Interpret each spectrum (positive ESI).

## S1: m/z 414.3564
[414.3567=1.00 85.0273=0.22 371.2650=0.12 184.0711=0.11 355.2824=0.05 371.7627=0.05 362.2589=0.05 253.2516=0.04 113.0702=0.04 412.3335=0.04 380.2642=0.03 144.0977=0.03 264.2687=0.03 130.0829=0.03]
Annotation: Precursor loses C3H9N to 355.2824. By mass alone: 113.0702 C5H9N2O+. Elutes at 9.0 min.

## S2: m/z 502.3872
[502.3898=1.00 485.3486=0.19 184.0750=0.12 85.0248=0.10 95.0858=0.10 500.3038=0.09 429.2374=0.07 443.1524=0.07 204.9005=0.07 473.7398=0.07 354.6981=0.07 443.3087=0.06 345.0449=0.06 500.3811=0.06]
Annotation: By mass alone: 95.0858 C7H11+. Elutes at 9.3 min.

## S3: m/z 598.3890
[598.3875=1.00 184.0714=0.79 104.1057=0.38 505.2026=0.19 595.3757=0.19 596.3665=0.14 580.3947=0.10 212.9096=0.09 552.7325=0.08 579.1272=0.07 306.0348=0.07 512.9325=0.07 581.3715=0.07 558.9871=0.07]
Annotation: Tentative composition C32H57NO7P+. Likely class: Glycerophospholipids. A better scan would help confirm this. Elutes at 9.1 min.
Peak formulas, by exact mass: m/z 104.1057 C5H14NO+ | m/z 184.0714 C5H15NO4P+ | m/z 598.3875 C32H57NO7P+ precursor

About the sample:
Species: Mus musculus
MS platform: maXis
This injection: health: autism spectrum disorder model
Data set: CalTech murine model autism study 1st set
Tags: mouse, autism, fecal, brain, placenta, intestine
